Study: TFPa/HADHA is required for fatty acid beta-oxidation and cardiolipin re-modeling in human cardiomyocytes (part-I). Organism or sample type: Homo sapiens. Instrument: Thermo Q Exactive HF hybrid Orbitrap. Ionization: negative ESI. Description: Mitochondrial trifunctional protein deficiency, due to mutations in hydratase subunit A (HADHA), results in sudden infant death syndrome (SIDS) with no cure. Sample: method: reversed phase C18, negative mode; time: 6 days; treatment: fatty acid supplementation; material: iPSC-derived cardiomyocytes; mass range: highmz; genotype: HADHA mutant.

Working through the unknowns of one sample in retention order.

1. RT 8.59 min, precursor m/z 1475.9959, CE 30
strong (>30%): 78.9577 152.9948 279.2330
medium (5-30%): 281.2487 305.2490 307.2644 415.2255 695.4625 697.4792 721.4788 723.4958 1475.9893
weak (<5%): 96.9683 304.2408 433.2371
A weak lead: CL 74:8, C83H146O17P2, [M-H]-. This scan alone may not settle the call.
Annotated peaks: 152.9948: C3H6O5P- | 279.2330: C18H31O2- | 281.2487: C18H33O2- | 305.2490: C20H33O2- | 307.2644: C20H35O2- | 415.2255: C21H36O6P- | 1475.9893: C83H145O17P2- precursor

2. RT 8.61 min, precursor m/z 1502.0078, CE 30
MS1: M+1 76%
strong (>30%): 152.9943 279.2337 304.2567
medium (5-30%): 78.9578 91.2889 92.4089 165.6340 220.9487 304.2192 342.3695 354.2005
Ion formula probably C85H145O17P2-. What was isolated is the M+2 isotope of that ion.

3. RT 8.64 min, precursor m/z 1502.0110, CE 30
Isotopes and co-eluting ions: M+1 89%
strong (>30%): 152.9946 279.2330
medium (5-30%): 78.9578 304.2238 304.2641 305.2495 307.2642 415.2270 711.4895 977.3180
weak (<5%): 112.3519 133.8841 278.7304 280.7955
Ion formula probably C85H147O17P2-.
Annotated peaks: 279.2330: C18H31O2- | 305.2495: C20H33O2- | 307.2642: C20H35O2-

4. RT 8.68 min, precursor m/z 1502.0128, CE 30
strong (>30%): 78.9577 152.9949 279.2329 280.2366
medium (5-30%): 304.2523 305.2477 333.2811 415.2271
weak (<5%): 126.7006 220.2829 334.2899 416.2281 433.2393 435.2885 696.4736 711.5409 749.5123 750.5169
Ion formula probably C85H147O17P2-.
Annotated peaks: 152.9949: C3H6O5P- | 279.2329: C18H31O2- | 305.2477: C20H33O2- | 333.2811: C22H37O2-

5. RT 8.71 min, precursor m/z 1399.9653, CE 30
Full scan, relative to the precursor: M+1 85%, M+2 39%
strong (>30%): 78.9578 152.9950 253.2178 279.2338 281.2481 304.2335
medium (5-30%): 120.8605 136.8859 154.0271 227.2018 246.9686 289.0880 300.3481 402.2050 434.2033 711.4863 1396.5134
Ion formula probably C77H141O17P2-.
Annotated peaks: 152.9950: C3H6O5P- | 154.0271: C7H6O4-• | 227.2018: C14H27O2- | 253.2178: C16H29O2- | 279.2338: C18H31O2- | 281.2481: C18H33O2- | 289.0880: C19H13O3- | 402.2050: C23H30O6-•

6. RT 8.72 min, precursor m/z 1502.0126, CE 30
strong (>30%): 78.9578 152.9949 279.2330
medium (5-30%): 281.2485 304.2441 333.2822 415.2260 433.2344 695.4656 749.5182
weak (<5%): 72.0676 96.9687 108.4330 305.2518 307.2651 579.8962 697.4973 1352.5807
Ion formula probably C85H147O17P2-.
Annotated peaks: 152.9949: C3H6O5P- | 279.2330: C18H31O2- | 281.2485: C18H33O2- | 433.2344: C21H38O7P-

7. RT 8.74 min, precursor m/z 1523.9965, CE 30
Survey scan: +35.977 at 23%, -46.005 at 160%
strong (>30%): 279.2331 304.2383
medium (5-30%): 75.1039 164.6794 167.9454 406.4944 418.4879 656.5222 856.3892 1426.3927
Ion formula probably C87H145O17P2-.

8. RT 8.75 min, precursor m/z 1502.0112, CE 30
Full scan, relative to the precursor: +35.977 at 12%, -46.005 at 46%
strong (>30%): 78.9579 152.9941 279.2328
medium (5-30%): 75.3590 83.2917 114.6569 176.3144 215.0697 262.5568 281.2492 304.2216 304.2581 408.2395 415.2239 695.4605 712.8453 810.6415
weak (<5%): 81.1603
Ion formula probably C85H147O17P2-.
Annotated peaks: 215.0697: C6H16O6P- | 279.2328: C18H31O2- | 281.2492: C18H33O2- | 415.2239: C21H36O6P-

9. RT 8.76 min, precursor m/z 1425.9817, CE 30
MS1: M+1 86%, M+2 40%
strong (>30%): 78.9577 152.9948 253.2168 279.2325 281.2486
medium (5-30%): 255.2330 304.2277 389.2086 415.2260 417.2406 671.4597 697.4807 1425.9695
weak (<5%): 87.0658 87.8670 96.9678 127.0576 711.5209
Ion formula probably C79H143O17P2-. Class: Glycerophospholipids.
Annotated peaks: 152.9948: C3H6O5P- | 253.2168: C16H29O2- | 255.2330: C16H31O2- | 279.2325: C18H31O2- | 281.2486: C18H33O2- | 389.2086: C19H34O6P- | 417.2406: C21H38O6P- | 1425.9695: C79H143O17P2- precursor

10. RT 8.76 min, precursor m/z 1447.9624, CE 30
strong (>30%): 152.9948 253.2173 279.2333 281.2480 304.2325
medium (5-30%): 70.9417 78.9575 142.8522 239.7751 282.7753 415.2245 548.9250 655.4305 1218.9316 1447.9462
Ion formula probably C79H142NaO17P2-. This ion alone may not settle the call.
Annotated peaks: 253.2173: C16H29O2- | 279.2333: C18H31O2- | 281.2480: C18H33O2- | 1447.9462: C79H142NaO17P2- precursor

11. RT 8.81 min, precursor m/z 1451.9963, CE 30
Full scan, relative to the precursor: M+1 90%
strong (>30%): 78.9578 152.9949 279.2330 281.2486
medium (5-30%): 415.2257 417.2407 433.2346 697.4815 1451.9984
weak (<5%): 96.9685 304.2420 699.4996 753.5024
Ion formula probably C81H145O17P2-.
Annotated peaks: 152.9949: C3H6O5P- | 279.2330: C18H31O2- | 281.2486: C18H33O2- | 415.2257: C21H36O6P- | 417.2407: C21H38O6P- | 433.2346: C21H38O7P- | 1451.9984: C81H145O17P2- precursor

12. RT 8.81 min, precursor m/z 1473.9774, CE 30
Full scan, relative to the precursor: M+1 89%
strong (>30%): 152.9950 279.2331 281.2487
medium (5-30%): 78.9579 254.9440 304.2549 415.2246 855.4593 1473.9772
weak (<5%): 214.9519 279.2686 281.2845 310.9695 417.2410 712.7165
Ion formula probably C83H143O17P2-.
Annotated peaks: 152.9950: C3H6O5P- | 279.2331: C18H31O2- | 281.2487: C18H33O2- | 415.2246: C21H36O6P- | 417.2410: C21H38O6P- | 1473.9772: C83H143O17P2- precursor

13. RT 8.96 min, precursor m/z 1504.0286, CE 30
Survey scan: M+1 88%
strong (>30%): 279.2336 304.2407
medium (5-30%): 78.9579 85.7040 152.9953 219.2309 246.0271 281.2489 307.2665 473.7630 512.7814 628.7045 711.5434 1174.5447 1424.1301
Ion formula probably C85H149O17P2-.

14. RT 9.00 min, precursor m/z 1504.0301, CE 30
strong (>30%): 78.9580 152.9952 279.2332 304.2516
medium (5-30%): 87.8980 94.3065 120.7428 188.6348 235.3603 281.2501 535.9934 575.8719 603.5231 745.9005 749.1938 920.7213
Ion formula probably C85H149O17P2-.

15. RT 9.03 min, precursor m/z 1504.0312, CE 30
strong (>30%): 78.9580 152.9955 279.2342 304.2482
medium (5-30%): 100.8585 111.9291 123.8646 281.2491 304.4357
Ion formula probably C85H149O17P2-.
Annotated peaks: 152.9955: C3H6O5P- | 279.2342: C18H31O2- | 281.2491: C18H33O2-

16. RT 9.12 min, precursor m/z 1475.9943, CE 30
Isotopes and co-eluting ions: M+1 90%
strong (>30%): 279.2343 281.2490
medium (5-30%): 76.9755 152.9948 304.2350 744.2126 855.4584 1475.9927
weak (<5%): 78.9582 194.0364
Likely formula C81H148O17P2 ([M+Na-2H]-, ion C81H146NaO17P2-). Class: Glycerophospholipids. This ion alone may not settle the call.
Annotated peaks: 78.9582: O3P- | 279.2343: C18H31O2- | 281.2490: C18H33O2- | 1475.9927: C81H146NaO17P2- precursor

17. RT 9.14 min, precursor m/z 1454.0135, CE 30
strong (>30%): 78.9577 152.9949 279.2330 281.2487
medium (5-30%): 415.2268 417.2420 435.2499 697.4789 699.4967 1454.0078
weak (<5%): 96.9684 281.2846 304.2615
Likely formula C81H148O17P2 ([M-H]-, ion C81H147O17P2-). Class: Glycerophospholipids. This scan alone may not settle the call.
Annotated peaks: 152.9949: C3H6O5P- | 279.2330: C18H31O2- | 281.2487: C18H33O2- | 435.2499: C21H40O7P- | 1454.0078: C81H147O17P2- precursor
